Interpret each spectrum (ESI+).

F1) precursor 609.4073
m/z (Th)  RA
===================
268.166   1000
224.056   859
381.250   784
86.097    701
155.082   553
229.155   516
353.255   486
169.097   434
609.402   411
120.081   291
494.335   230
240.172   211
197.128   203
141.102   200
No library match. Formula: undetermined. Low-mass fragments fit 120.081 C8H10N+, 86.097 C5H12N+. Retention 5.0 min.

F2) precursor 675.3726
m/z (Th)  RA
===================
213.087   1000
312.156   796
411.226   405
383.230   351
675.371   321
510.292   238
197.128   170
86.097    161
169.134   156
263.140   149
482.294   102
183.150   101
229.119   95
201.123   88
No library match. Formula: undetermined. Low-mass fragments fit 169.134 C9H17N2O+, 86.097 C5H12N+. Retention 5.0 min.

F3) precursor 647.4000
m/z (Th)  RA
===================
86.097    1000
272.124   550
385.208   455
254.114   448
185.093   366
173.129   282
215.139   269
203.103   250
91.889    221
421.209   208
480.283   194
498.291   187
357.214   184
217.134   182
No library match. Formula: undetermined. Low-mass fragments fit 86.097 C5H12N+. Retention 5.0 min.

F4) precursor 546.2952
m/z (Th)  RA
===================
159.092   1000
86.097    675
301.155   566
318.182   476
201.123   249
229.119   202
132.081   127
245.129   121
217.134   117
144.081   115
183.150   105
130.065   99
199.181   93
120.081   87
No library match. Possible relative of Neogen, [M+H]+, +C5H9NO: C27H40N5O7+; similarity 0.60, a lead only. Formula: undetermined. Low-mass fragments fit 159.092 C10H11N2+, 144.081 C10H10N+, 132.081 C9H10N+, 130.065 C9H8N+, 120.081 C8H10N+, 86.097 C5H12N+. Retention 5.0 min.

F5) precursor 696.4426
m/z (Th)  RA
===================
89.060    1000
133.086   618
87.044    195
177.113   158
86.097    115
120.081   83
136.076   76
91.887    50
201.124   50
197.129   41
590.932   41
[M+NH4]+ of C30H62O16, probably HO-PEG15-OH, OCCOCCOCCOCCOCCOCCOCCOCCOCCOCCOCCOCCOCCOCCOCCO. Likely class: Organooxygen compounds. Estimated probability 0.86. Retention 5.0 min.
Fragment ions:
- 87.044 C4H7O2+
- 89.060 C4H9O2+ from *CCOCCO
- 133.086 C6H13O3+ from *CCOCCOCCO
- 177.113 C8H17O4+ from *CCOCCOCCOCCO
Ranked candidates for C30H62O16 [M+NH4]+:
- HO-PEG15-OH, OCCOCCOCCOCCOCCOCCOCCOCCOCCOCCOCCOCCOCCOCCOCCO, p=0.86
- none of these, p=0.14

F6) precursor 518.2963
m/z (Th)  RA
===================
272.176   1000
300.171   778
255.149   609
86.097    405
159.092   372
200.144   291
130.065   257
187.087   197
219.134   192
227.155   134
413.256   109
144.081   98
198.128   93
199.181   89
C26H40N5O6+; most likely C26H39N5O6 as [M+H]+. No structure assigned. Likely class: Polypeptides. Estimated probability 0.90. Retention 5.1 min.
Fragment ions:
- 86.097 C5H12N+
- 130.065 C9H8N+
- 144.081 C10H10N+
- 159.092 C10H11N2+
- 187.087 C11H11N2O+
- 198.128 C14H16N+
- 199.181 C11H23N2O+
- 200.144 C14H18N+
- 219.134 C9H19N2O4+
- 227.155 C15H19N2+
- 255.149 C16H19N2O+
- 272.176 C16H22N3O+
- 300.171 C17H22N3O2+
- 413.256 C23H33N4O3+ (loss of C3H7NO3)

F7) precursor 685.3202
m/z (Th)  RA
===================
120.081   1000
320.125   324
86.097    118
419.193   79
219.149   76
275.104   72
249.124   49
Best ion formula, uncertain: C33H45N6O10+. This ion alone may not settle the call. Estimated probability 0.84. Retention 5.1 min.
Fragment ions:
- 86.097 C5H12N+
- 120.081 C8H10N+
- 219.149 C13H19N2O+
- 249.124 C13H17N2O3+
- 320.125 C15H18N3O5+

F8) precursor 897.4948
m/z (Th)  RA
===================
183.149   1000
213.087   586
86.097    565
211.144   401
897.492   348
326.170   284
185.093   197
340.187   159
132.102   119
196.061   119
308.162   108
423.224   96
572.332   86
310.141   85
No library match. Formula: undetermined. Low-mass fragments fit 132.102 C6H14NO2+, 86.097 C5H12N+. Retention 5.1 min.

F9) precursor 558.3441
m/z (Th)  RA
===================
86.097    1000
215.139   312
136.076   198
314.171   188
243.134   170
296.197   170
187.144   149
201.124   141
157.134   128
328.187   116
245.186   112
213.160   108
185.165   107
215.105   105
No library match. Formula: undetermined. Low-mass fragments fit 157.134 C8H17N2O+, 136.076 C8H10NO+, 86.097 C5H12N+. Retention 5.1 min.

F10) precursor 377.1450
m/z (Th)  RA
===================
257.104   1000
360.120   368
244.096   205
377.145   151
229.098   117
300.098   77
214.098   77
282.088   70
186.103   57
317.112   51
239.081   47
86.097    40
[M+H]+ of C17H20N4O6, probably Riboflavin, Cc1cc2nc3c(=O)[nH]c(=O)nc-3n(CC(O)C(O)C(O)CO)c2cc1C. Likely class: Pteridines and derivatives. Estimated probability 0.81. Retention 5.2 min.
Fragment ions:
- 86.097 C5H12N+
- 186.103 C11H12N3+ (loss of C6H9NO6)
- 214.098 C12H12N3O+ (loss of C5H9NO5)
- 229.098 C13H13N2O2+ (loss of C4H8N2O4)
- 239.081 C14H11N2O2+ (loss of C3H10N2O4)
- 257.104 C13H13N4O2+ from *Cn1c2nc(=O)[nH]c(=O)c-2nc2cc(C)c(C)cc21
- 282.088 C15H12N3O3+ (loss of C2H9NO3)
- 300.098 C15H14N3O4+ (loss of C2H7NO2)
- 317.112 C16H17N2O5+ (loss of CH4N2O)
- 360.120 C17H18N3O6+ (loss of NH3)
- 377.145 C17H21N4O6+ precursor
Ranked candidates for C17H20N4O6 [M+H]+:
- Riboflavin, Cc1cc2nc3c(=O)[nH]c(=O)nc-3n(CC(O)C(O)C(O)CO)c2cc1C, p=0.81
- none of these, p=0.19

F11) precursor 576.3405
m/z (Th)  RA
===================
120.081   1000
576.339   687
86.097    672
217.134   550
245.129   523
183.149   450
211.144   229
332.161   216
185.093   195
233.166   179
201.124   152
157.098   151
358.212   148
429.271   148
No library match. Ranked ion formulas (unconfirmed): C29H46N5O7+ (96% of fragment height). Low-mass fragments fit 157.098 C7H13N2O2+, 120.081 C8H10N+, 86.097 C5H12N+. Retention 5.2 min.

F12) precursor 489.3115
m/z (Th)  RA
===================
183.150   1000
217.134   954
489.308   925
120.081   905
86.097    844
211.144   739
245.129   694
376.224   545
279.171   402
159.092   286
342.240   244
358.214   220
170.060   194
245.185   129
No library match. Formula: undetermined. Low-mass fragments fit 159.092 C10H11N2+, 120.081 C8H10N+, 86.097 C5H12N+. Retention 5.2 min.

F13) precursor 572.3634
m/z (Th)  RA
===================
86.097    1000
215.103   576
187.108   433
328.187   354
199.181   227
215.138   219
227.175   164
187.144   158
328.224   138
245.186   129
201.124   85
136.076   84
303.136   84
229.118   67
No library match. Formula: undetermined. Low-mass fragments fit 136.076 C8H10NO+, 86.097 C5H12N+. Retention 5.3 min.

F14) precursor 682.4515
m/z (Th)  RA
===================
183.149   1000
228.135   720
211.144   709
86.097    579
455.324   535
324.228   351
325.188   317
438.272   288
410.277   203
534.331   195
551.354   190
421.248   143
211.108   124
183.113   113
C33H60N7O8+; most likely C33H59N7O8 as [M+H]+. No structure assigned. Estimated probability 0.84. Retention 5.3 min.
Fragment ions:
- 86.097 C5H12N+
- 183.113 C9H15N2O2+
- 183.149 C10H19N2O+
- 211.108 C10H15N2O3+
- 211.144 C11H19N2O2+
- 228.135 C10H18N3O3+
- 324.228 C17H30N3O3+
- 421.248 C23H35NO6+•
- 438.272 C21H36N5O5+
- 455.324 C23H43N4O5+
- 551.354 C27H47N6O6+ (loss of C6H13NO2)

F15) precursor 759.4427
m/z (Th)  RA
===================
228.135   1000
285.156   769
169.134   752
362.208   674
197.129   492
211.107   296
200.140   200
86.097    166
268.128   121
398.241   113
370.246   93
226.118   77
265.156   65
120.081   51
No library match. Formula: undetermined. Low-mass fragments fit 169.134 C9H17N2O+, 120.081 C8H10N+, 86.097 C5H12N+. Retention 5.4 min.

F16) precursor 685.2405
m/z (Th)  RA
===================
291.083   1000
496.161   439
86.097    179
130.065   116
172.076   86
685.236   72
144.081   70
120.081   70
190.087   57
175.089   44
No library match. Ranked ion formulas (unconfirmed): C25H41N4O18+ (87% of fragment height). Low-mass fragments fit 144.081 C10H10N+, 130.065 C9H8N+, 120.081 C8H10N+, 86.097 C5H12N+. Retention 5.5 min.

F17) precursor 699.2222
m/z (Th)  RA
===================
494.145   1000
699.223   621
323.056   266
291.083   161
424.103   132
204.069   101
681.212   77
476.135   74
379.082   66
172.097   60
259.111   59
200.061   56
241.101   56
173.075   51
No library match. Ranked ion formulas (unconfirmed): C37H35N2O12+ (96% of fragment height). Retention 5.5 min.

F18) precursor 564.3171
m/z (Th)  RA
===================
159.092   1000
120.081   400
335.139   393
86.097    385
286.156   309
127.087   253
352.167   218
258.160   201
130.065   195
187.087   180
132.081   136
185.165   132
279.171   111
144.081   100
C31H42N5O5+; most likely C31H41N5O5 as [M+H]+. No structure assigned. Estimated probability 0.82. Retention 5.6 min.
Fragment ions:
- 86.097 C5H12N+
- 120.081 C8H10N+
- 127.087 C6H11N2O+
- 130.065 C9H8N+
- 132.081 C9H10N+
- 144.081 C10H10N+
- 159.092 C10H11N2+
- 185.165 C10H21N2O+
- 187.087 C11H11N2O+
- 258.160 C15H20N3O+
- 279.171 C15H23N2O3+
- 286.156 C16H20N3O2+
- 335.139 C20H19N2O3+
- 352.167 C20H22N3O3+

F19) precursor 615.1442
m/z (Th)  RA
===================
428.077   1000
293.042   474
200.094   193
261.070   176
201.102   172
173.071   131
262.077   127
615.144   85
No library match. Ranked ion formulas (unconfirmed): C26H28N2NaO14+ (100% of fragment height). Retention 5.7 min.

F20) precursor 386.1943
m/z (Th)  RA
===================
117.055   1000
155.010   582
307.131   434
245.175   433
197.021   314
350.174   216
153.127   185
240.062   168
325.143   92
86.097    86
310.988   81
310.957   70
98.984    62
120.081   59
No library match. Ranked ion formulas (unconfirmed): C15H33NO8P+ (81% of fragment height). Under C15H33NO8P+: main product ions: 350.174 C15H29NO6P+, 307.131 C13H24O6P+, 245.175 C13H25O4+, 240.062 C7H15NO6P+, 197.021 C5H10O6P+, 155.010 C3H8O5P+, 153.127 C10H17O+, 120.081 C8H10N+, 117.055 C5H9O3+, 98.984 H4O4P+, 86.097 C5H12N+. Mass differences fit 2 H2O to 350.174, C2H8NO4P to 245.175. Retention 5.8 min.

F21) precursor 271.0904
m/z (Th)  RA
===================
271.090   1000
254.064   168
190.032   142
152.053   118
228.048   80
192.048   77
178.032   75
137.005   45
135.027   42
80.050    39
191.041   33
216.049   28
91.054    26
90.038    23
C15H15N2OS+; most likely C15H14N2OS as [M+H]+. No structure assigned. Estimated probability 0.71. Retention 5.9 min.
Fragment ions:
- 80.050 C5H6N+ (loss of C10H9NOS)
- 90.038 C3H8NS+ (loss of C12H7NO)
- 91.054 C7H7+ (loss of C8H8N2OS)
- 135.027 C8H7S+ (loss of C7H8N2O)
- 137.005 C7H5OS+ (loss of C8H10N2)
- 152.053 C8H10NS+ (loss of C7H5NO)
- 178.032 C9H8NOS+ (loss of C6H7N)
- 190.032 C10H8NOS+ (loss of C5H7N)
- 191.041 C10H9NOS+•
- 192.048 C10H10NOS+ (loss of C5H5N)
- 216.049 C12H10NOS+ (loss of C3H5N)
- 228.048 C13H10NOS+ (loss of C2H5N)
- 254.064 C15H12NOS+ (loss of NH3)
- 271.090 C15H15N2OS+ precursor

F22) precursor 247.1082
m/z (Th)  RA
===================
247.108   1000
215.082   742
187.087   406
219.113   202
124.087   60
C13H15N2O3+; most likely C13H14N2O3 as [M+H]+. No structure assigned. Estimated probability 0.85. Retention 5.9 min.
Fragment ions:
- 187.087 C11H11N2O+ (loss of C2H4O2)
- 215.082 C12H11N2O2+ (loss of CH4O)
- 219.113 C12H15N2O2+ (loss of CO)
- 247.108 C13H15N2O3+ precursor
Ranked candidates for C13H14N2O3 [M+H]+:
- COC1CC2C(=O)Nc3ccccc3C(=O)N2C1, p=0.21
- COC1CCN2C(=O)c3ccccc3NC(=O)C12, p=0.08
- none of these, p=0.71

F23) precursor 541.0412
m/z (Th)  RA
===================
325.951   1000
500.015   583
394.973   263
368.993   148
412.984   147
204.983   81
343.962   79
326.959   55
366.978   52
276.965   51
Reads as inorganic or metal-containing ion. Estimated probability 0.80. Retention 6.1 min.

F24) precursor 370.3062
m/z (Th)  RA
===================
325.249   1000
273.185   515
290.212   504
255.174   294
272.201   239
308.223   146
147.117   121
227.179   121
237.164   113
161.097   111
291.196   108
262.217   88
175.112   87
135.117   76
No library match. Formula: undetermined. Mass differences fit C2H7N to 325.249. Low-mass fragments fit 147.117 C11H15+, 135.117 C10H15+. Retention 6.3 min.

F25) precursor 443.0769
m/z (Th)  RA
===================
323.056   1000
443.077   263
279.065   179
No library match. Ranked ion formulas (unconfirmed): C25H15O8+ (93% of fragment height); C17H19N2O10S+ (100% of fragment height). Top candidate: [M+H]+ of C25H14O8. Under C25H15O8+: main product ions: 323.056 C18H11O6+, 279.065 C17H11O4+. Retention 6.3 min.

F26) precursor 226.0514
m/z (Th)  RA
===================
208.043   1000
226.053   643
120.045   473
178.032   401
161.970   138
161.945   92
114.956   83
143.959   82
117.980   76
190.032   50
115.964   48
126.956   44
C10H12NO3S+; most likely C10H11NO3S as [M+H]+. No structure assigned. Estimated probability 0.71. Retention 6.4 min.
Fragment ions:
- 120.045 C7H6NO+ (loss of C3H6O2S)
- 178.032 C9H8NOS+ (loss of CH4O2)
- 190.032 C10H8NOS+ (loss of 2 H2O)
- 208.043 C10H10NO2S+ (loss of H2O)
- 226.053 C10H12NO3S+ precursor

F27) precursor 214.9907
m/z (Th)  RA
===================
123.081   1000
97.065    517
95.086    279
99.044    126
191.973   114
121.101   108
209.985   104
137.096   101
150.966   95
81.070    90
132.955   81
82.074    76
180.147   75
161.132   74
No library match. Formula: undetermined. Retention 6.5 min.

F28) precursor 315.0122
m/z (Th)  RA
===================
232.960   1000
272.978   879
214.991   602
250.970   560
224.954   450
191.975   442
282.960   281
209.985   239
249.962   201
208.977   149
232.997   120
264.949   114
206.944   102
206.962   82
Reads as inorganic or metal-containing ion. Estimated probability 0.80. Retention 6.5 min.

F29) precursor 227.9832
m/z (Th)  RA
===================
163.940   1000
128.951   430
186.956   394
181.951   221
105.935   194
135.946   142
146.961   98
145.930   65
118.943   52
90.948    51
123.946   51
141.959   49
Reads as inorganic or metal-containing ion. Estimated probability 0.80. Retention 6.6 min.

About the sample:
Source: Escherichia coli
Mass spectrometer: Q Exactive
Preparation in this study: Culture extracts and standards analysed by LC-MS on a Q Exactive, native mode or chelomics mode with post-column metal (Fe, Cu, Zn) addition.
Treatment: domoic acid
Strain: Nissle
Material: culture extract
Method: chelomics with zinc
Project: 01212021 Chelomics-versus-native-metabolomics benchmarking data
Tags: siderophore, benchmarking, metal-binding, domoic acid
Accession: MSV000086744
